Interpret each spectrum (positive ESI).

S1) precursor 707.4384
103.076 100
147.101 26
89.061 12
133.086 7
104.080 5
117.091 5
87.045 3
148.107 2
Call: Best ion formula, uncertain: C32H67O16+. Estimated probability 0.64. Eluted at 202 s.
Ranked candidates for C32H66O16 [M+H]+: COCCOCCOCCOCCOCCOCCOCCOCCOCCOCCOCCOCCOCCOCCOCCOC, p=0.46; other, p=0.54
Fragment ions: 89.061 C4H9O2+; 103.076 C5H11O2+; 117.091 C6H13O2+; 147.101 C7H15O3+

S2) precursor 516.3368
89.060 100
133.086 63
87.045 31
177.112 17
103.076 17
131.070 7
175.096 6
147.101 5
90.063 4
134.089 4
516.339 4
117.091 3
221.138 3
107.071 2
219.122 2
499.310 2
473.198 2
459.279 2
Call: Best ion formula, uncertain: C23H50NO11+. Likely class: Organooxygen compounds. Estimated probability 0.67. Eluted at 202 s.
Ranked candidates for C23H46O11 [M+NH4]+: C=CCOCCOCCOCCOCCOCCOCCOCCOCCOCCOCCO, p=0.15; C=C(C)OCCOCCOCCOCCOCCOCCOCCOCCOCCOCCO (in silico), p=0.07; other, p=0.78
Fragment ions: 87.045 C4H7O2+; 89.060 C4H9O2+; 103.076 C5H11O2+; 131.070 C6H11O3+; 147.101 C7H15O3+; 175.096 C8H15O4+; 177.112 C8H17O4+; 516.339 C23H50NO11+ precursor

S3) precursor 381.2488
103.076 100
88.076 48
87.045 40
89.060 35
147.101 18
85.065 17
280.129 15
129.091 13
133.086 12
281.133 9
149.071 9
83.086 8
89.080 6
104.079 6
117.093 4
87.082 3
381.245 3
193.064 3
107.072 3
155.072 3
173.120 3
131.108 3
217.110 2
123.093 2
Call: Likely formula C18H36O8 ([M+H]+, ion C18H37O8+). Likely class: Organooxygen compounds. A better scan would help confirm this. Estimated probability 0.90. Eluted at 203 s.
Ranked candidates for C18H36O8 [M+H]+: C=CCOCCOCCOCCOCCOCCOCCOCCOC, p=0.30; C=C(C)OCCOCCOCCOCCOCCOCCOCCOC (in silico), p=0.03; other, p=0.67
Fragment ions: 83.086 C6H11+; 85.065 C5H9O+; 87.045 C4H7O2+; 89.060 C4H9O2+; 103.076 C5H11O2+; 129.091 C7H13O2+; 147.101 C7H15O3+; 381.245 C18H37O8+ precursor

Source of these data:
Sample origin: Homo sapiens
Acquired on: Q Exactive
Study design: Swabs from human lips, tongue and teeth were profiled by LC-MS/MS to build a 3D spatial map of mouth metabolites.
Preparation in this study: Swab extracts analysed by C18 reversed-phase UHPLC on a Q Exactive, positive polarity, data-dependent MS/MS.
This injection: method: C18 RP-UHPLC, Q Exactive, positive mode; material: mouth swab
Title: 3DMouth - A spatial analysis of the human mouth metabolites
Tags: Human, Swab, Mouth, Teeth
